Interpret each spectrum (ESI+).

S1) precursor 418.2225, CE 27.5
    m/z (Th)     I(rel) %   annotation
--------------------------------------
    400.2106          100
    122.0603           72    C7H8NO+
    418.2200           49 C23H32NO6+ precursor
    336.1953           39 C22H26NO2+ loss of CH6O4
    382.1998           32
    354.2059           31 C22H28NO3+ loss of CH2O2 + H2O
    168.0658           30  C8H10NO3+
    214.1356           29  C15H18O+•
    227.1430           28 C16H19O+ loss of C7H13NO5
    171.1170           26    C13H15+
    136.0757           22   C8H10NO+
    248.1280           21 C14H18NO3+ loss of C9H14O3
    164.1072           20  C10H14NO+
    210.0759           19 C10H12NO4+
     94.0657           18     C6H8N+
    157.1014           18    C12H13+
    213.1276           17   C15H17O+
    199.1119           17   C14H15O+
    119.0859           13     C9H11+
    189.1275           13   C13H17O+
    182.0815           13  C9H12NO3+
    175.1115           12   C12H15O+
    164.0704           11  C9H10NO2+
    143.0856           11    C11H11+
    298.1797           11 C19H24NO2+ loss of C4H8O4
    185.1331           11    C14H17+
    280.1698           10 C19H22NO+ loss of C4H10O5
    326.1755           10 C20H24NO3+ loss of C3H8O3
    173.0968           10   C12H13O+
    133.1012           10    C10H13+
    108.0812           10    C7H10N+
    126.0554            9   C6H8NO2+
    161.0959            9   C11H13O+
    215.1429            9   C15H19O+
    209.1328            9    C16H17+
    108.0450            8    C6H6NO+
Interpretation: Composition C23H32NO6+; not identified further.

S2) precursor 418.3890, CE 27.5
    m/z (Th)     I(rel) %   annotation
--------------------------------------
    418.3887          100 C24H52NO4+ precursor
    356.3520           34 C22H46NO2+ loss of C2H6O2
     70.0659           20     C4H8N+
    312.3260           11 C20H42NO+ loss of C4H10O3
    132.1019            9  C6H14NO2+
    146.1174            9  C7H16NO2+
     88.0763            7   C4H10NO+
     57.0708            7      C4H9+
    102.0917            4   C5H12NO+
     86.0970            3    C5H12N+
     72.0815            3    C4H10N+
     71.0864            2     C5H11+
    268.2990            2
     58.0660            2     C3H8N+
    294.3159            2
    357.3553            2
    306.2790            2
     84.0814            2    C5H10N+
Interpretation: [M+H]+ of C24H51NO4; probably CCCCCCCCCCCCCCCCN(CCOCCO)CCOCCO or a near isomer. Likely class: Organonitrogen compounds.
Possible structures for C24H51NO4 [M+H]+ (probability): CCCCCCCCCCCCCCCCN(CCOCCO)CCOCCO, p=0.74 | something else, p=0.26

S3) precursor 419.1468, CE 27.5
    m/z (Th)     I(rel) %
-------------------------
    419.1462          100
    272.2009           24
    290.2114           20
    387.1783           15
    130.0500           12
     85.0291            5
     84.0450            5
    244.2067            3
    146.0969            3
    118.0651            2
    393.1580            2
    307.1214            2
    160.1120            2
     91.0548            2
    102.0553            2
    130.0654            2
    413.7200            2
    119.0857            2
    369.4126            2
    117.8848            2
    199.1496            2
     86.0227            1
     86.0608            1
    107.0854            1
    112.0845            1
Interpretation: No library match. Formula: undetermined. Small ions: 160.1120 C11H14N+, 146.0969 C10H12N+, 130.0654 C9H8N+, 130.0500 C5H8NO3+, 119.0857 C9H11+, 118.0651 C8H8N+, 107.0854 C8H11+, 102.0553 C4H8NO2+, 91.0548 C7H7+, 84.0450 C4H6NO+. Often a marker: 84.0450 (glutamate or glutamine fragment); isomers are possible.

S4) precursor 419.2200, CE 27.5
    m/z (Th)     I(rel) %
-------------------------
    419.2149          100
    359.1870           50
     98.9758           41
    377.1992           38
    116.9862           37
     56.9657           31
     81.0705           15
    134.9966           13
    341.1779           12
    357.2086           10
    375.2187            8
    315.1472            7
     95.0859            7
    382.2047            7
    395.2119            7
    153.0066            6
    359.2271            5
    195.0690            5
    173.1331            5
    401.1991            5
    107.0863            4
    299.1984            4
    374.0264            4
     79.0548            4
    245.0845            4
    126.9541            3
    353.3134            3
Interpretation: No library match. Formula: undetermined. Small ions: 173.1331 C13H17+, 95.0859 C7H11+, 81.0705 C6H9+, 79.0548 C6H7+.

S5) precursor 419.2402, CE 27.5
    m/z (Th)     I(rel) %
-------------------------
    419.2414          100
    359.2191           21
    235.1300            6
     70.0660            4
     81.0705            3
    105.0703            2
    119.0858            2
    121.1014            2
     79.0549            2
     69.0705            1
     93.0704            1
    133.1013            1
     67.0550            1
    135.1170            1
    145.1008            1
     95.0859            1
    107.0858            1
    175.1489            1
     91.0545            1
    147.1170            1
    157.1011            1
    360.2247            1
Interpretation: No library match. Formula: undetermined. Losses from the precursor: C2H4O2 to 359.2191. Small ions: 145.1008 C11H13+, 135.1170 C10H15+, 133.1013 C10H13+, 121.1014 C9H13+, 119.0858 C9H11+, 107.0858 C8H11+, 105.0703 C8H9+, 95.0859 C7H11+, 93.0704 C7H9+, 81.0705 C6H9+, 69.0705 C5H9+.

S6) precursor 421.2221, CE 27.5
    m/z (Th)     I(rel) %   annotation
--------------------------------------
    151.0389          100    C8H7O3+
    191.1430           91   C13H19O+
    121.1014           85     C9H13+
     95.0496           85     C6H7O+
    169.0495           82    C8H9O4+
     65.0394           75      C5H5+
    137.0233           71    C7H5O3+
     79.0550           46      C6H7+
    173.1323           44    C13H17+
    119.0130           42
    109.0288           42    C6H5O2+
    105.0702           41      C8H9+
     93.0340           40     C6H5O+
    107.0859           38     C8H11+
    159.1170           38    C12H15+
    119.0857           38     C9H11+
    197.1324           36    C15H17+
    343.1897           34
    311.1635           32
    135.1168           30    C10H15+
    215.1429           30   C15H19O+
    329.1746           30 C20H25O4+ loss of C3H8O3
    133.1012           29    C10H13+
     81.0341           29     C5H5O+
    145.1010           28    C11H13+
    177.1276           27   C12H17O+
    201.1269           27   C14H17O+
    131.0855           26    C10H11+
     67.0550           23      C5H7+
    361.2008           22 C21H29O5+ loss of C2H4O2
     91.0548           21      C7H7+
     71.0499           20     C4H7O+
     93.0703           20      C7H9+
    219.1376           19  C14H19O2+
    179.0704           18  C10H11O3+
    163.1113           18   C11H15O+
Interpretation: Ion formula probably C23H33O7+.

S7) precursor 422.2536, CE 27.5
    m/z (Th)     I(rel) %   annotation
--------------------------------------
    132.1019          100  C6H14NO2+
     95.0499           96     C6H7O+
    114.0257           71
Interpretation: Ion formula probably C23H36NO6+.

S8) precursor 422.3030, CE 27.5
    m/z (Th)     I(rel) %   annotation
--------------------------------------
    104.1074          100   C5H14NO+
     86.0970           28    C5H12N+
    184.0733           24 C5H15NO4P+
    125.0000           20   C2H6O4P+
    422.3017           15 C21H45NO5P+ precursor
     60.0816           12    C3H10N+
Interpretation: Ion formula probably C21H45NO5P+.
Possible structures for C21H45NO5P [M]+ (probability): CCCCCCCCCCCCCCCC(=O)OP(=O)(O)OCC[N+](C)(C)C, p=0.10 | something else, p=0.90

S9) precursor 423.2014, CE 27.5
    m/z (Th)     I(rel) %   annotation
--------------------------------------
    363.1799          100 C20H27O6+ loss of C2H4O2
    191.1430           81   C13H19O+
     97.0652           77     C6H9O+
    107.0859           52     C8H11+
     69.0706           52      C5H9+
    345.1696           40 C20H25O5+ loss of C2H6O3
    173.1324           39    C13H17+
    173.0964           36   C12H13O+
    197.0807           35  C10H13O4+
    121.1014           33     C9H13+
    105.0702           30      C8H9+
    317.1749           30 C19H25O4+ loss of C3H6O4
    161.0960           29   C11H13O+
    133.1011           27    C10H13+
    245.1534           26 C16H21O2+ loss of C6H10O6
    131.0857           26    C10H11+
     93.0705           25      C7H9+
    119.0858           25     C9H11+
    327.1584           24
    151.0754           23   C9H11O2+
     91.0547           22      C7H7+
    109.0652           22     C7H9O+
    335.1840           22
     81.0705           22      C6H9+
    135.0806           21    C9H11O+
    145.1013           20    C11H13+
    157.1010           20    C12H13+
    171.1168           19    C13H15+
    185.1326           19    C14H17+
    213.1274           19   C15H17O+
    215.1064           19  C14H15O2+
    299.1631           19
    143.0853           18    C11H11+
     57.0344           18     C3H5O+
    189.1272           18   C13H17O+
    261.1115           17 C15H17O4+ loss of C7H14O4
Interpretation: C22H31O8+; most likely C22H30O8 as [M+H]+. No structure assigned.

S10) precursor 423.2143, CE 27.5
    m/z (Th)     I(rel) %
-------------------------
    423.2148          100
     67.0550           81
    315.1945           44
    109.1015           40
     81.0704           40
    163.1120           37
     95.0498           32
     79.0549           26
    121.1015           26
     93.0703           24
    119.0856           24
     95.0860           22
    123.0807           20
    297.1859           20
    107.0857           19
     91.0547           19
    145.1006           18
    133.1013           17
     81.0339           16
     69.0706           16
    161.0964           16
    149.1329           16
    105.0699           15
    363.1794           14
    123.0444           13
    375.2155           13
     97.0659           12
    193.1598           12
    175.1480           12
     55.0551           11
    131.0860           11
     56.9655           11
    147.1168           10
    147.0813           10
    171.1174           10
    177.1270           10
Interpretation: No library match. Formula: undetermined. Small ions: 171.1174 C13H15+, 163.1120 C11H15O+, 149.1329 C11H17+, 147.1168 C11H15+, 133.1013 C10H13+, 131.0860 C10H11+, 123.0807 C8H11O+, 123.0444 C7H7O2+, 121.1015 C9H13+, 119.0856 C9H11+, 109.1015 C8H13+, 107.0857 C8H11+, 105.0699 C8H9+, 95.0860 C7H11+, 95.0498 C6H7O+, 93.0703 C7H9+, 91.0547 C7H7+, 81.0704 C6H9+, 81.0339 C5H5O+, 79.0549 C6H7+. Often a marker: 91.0547 (benzyl or tropylium); isomers are possible.

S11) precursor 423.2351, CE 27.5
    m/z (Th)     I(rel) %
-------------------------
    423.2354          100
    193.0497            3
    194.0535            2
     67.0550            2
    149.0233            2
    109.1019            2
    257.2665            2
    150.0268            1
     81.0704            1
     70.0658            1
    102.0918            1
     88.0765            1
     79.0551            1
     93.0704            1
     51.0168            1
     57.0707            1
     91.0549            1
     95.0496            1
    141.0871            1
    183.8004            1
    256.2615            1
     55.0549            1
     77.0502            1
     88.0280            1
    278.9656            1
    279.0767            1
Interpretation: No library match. Formula: undetermined. Small ions: 109.1019 C8H13+, 102.0918 C5H12NO+, 95.0496 C6H7O+, 93.0704 C7H9+, 91.0549 C7H7+, 81.0704 C6H9+, 70.0658 C4H8N+. Often a marker: 91.0549 (benzyl or tropylium), 70.0658 (proline immonium); isomers are possible.

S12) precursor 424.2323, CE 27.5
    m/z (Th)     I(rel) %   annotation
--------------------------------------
    424.2325          100 C22H34NO7+ precursor
     56.0503           30     C3H6N+
    104.0710           23  C4H10NO2+
     86.0606           18    C4H8NO+
    406.2218           18 C22H32NO6+ loss of H2O
     72.0451           18    C3H6NO+
    102.0553           15   C4H8NO2+
     74.0607            7    C3H8NO+
    103.0631            7
     58.0659            6     C3H8N+
    112.0509            4
    303.1585            4 C18H23O4+ loss of C4H11NO3
    156.0656            4  C7H10NO3+
    133.1011            3    C10H13+
    161.0961            3   C11H13O+
    119.0861            3     C9H11+
    179.1068            3  C11H15O2+
     93.0703            2      C7H9+
    107.0858            2     C8H11+
    135.0804            2    C9H11O+
    145.1015            2    C11H13+
     62.0607            2    C2H8NO+
    173.0963            2   C12H13O+
    173.1329            2    C13H17+
    378.2269            2 C21H32NO5+ loss of CH2O2
    388.2132            2 C22H30NO5+ loss of 2 H2O
    128.0710            2  C6H10NO2+
    159.1172            2    C12H15+
    105.0703            2
    114.0552            2   C5H8NO2+
    171.1170            2    C13H15+
     95.0861            2     C7H11+
    144.0654            2  C6H10NO3+
    189.1273            2   C13H17O+
    263.1647            2 C16H23O3+ loss of C6H11NO4
    109.1017            2     C8H13+
Interpretation: Ion formula probably C22H34NO7+.

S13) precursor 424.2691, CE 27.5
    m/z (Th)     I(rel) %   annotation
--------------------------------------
    315.1939          100
    375.2148           58
    121.1012           49     C9H13+
     95.0498           48     C6H7O+
    297.1851           47 C20H25O2+ loss of C3H13NO4
    163.1120           47   C11H15O+
    333.2055           40 C20H29O4+ loss of C3H9NO2
     81.0341           39     C5H5O+
    424.2664           34 C23H38NO6+ precursor
    123.0805           26    C8H11O+
    175.1484           24    C13H19+
    133.1009           24    C10H13+
     70.9196           21
    221.1581           19
    263.0576           19
    119.0855           19     C9H11+
     88.0765           18
     70.9815           18
     50.9562           17
     67.9585           17
    111.9045           16
     57.0345           15     C3H5O+
Interpretation: C23H38NO6+; most likely C23H34O6 as [M+NH4]+. No structure assigned.

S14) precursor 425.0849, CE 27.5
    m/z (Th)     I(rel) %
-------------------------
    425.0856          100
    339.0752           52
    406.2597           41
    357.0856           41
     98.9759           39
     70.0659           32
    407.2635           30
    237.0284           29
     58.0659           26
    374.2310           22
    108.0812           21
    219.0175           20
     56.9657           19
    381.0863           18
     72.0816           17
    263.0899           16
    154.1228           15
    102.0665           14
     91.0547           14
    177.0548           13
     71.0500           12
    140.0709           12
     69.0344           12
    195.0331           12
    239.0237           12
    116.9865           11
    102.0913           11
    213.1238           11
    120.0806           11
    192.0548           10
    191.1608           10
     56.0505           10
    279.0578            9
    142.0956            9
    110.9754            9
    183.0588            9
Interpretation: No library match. Formula: undetermined. Small ions: 154.1228 C9H16NO+, 140.0709 C7H10NO2+, 120.0806 C8H10N+, 108.0812 C7H10N+, 102.0913 C5H12NO+, 102.0665 C3H8N3O+, 91.0547 C7H7+. Often a marker: 120.0806 (phenylalanine immonium), 91.0547 (benzyl or tropylium); isomers are possible.

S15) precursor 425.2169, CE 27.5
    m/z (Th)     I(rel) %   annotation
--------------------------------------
    121.1014          100     C9H13+
     99.0446           69    C5H7O2+
    347.1851           56 C20H27O5+ loss of C2H6O3
    193.1588           56   C13H21O+
    365.1957           51 C20H29O6+ loss of C2H4O2
    127.0391           47    C6H7O3+
    175.1485           36    C13H19+
    105.0703           35      C8H9+
    107.0860           32     C8H11+
    119.0858           31     C9H11+
    133.1014           27    C10H13+
    109.0288           26    C6H5O2+
     81.0342           21     C5H5O+
     55.0187           20     C3H3O+
     71.0500           20     C4H7O+
    192.1469           20
     57.0344           19     C3H5O+
    137.0235           19    C7H5O3+
    329.1755           18 C20H25O4+ loss of C2H8O4
    135.1170           17    C10H15+
    348.1875           16
    191.1434           14   C13H19O+
     93.0707           14      C7H9+
    109.1014           13     C8H13+
    425.2177           13 C22H33O8+ precursor
    197.0809           13  C10H13O4+
     95.0861           12     C7H11+
    173.1328           12    C13H17+
    123.0807           11    C8H11O+
    155.0339           11    C7H7O4+
    159.1172           11    C12H15+
    177.1274           11   C12H17O+
     79.0548           11      C6H7+
     81.0706           11      C6H9+
     65.0395           11      C5H5+
    131.0856           11    C10H11+
Interpretation: C22H33O8+; most likely C22H32O8 as [M+H]+. No structure assigned.

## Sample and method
Organism listed for the study: Leonurus japonicus
Mass spectrometer: Q Exactive
Study: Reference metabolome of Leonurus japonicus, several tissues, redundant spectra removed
